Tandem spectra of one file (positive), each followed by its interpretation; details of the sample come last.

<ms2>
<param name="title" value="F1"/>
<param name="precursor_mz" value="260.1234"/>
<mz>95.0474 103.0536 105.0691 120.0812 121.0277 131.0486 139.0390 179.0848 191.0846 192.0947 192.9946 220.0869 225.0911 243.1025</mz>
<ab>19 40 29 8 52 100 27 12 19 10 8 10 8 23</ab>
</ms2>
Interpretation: Tentative formulas, best first: C15H18NO3+ (79% of fragment height). If right, neutral C15H17NO3, [M+H]+. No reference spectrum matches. Retention time: 4.3 min.

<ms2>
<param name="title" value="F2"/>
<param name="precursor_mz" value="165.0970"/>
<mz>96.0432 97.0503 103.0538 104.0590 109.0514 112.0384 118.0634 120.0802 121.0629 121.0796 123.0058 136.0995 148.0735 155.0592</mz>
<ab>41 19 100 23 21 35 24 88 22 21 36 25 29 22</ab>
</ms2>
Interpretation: No confident formula. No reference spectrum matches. Retention time: 4.3 min.

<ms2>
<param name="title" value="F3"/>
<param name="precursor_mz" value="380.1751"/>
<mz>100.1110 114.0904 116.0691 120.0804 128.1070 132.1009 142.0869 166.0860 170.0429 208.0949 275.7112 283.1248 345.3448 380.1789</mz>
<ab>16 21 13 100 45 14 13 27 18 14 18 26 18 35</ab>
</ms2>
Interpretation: Fragments with one fitting formula: 116.0691 C5H10NO2+, 100.1110 C6H14N+. No confident formula. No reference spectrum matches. Retention time: 4.5 min.

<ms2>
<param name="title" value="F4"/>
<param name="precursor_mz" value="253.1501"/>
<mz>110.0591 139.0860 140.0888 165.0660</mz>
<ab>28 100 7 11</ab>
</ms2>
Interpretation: Tentative formulas, best first: C13H21N2O3+ (86% of fragment height). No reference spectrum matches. Retention time: 4.6 min.

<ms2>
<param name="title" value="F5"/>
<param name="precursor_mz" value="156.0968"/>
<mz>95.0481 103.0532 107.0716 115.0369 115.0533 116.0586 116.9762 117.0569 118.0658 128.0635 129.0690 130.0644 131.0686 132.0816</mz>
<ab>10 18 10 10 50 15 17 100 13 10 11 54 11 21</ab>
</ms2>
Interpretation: No confident formula. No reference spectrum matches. Retention time: 4.7 min.

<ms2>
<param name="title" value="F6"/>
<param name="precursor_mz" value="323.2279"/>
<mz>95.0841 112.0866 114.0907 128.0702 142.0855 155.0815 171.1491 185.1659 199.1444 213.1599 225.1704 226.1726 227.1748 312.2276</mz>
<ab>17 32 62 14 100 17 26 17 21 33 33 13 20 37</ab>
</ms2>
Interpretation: No confident formula. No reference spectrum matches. Retention time: 5.0 min.

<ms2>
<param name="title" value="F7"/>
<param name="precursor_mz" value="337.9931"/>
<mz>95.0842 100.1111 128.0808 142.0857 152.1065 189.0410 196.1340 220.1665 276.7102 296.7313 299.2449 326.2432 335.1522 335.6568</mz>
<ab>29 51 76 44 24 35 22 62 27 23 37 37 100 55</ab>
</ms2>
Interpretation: Fragments with one fitting formula: 100.1111 C6H14N+. No confident formula. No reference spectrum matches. Retention time: 5.0 min.

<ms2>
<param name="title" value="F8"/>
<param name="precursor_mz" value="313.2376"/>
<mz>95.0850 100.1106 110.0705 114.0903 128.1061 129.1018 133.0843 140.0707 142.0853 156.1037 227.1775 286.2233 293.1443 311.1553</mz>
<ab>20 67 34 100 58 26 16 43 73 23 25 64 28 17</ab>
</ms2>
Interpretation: Fragments with one fitting formula: 100.1106 C6H14N+. No confident formula. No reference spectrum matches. Retention time: 5.0 min.

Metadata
Organism or sample type: Photorhabdus or Xenorhabdus
Instrument: impact
Preparation in this study: Bacterial cultures grown in two media, extracted with methanol, analysed by LC-MS/MS on a Bruker impact qTOF.
Study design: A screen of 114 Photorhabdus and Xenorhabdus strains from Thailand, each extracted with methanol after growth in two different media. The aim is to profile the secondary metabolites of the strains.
Material: bacterial culture extract
Method: Bruker impact qTOF LC-MS/MS
Extract: methanol
Title: PhotoXeno Thai screen
Tags: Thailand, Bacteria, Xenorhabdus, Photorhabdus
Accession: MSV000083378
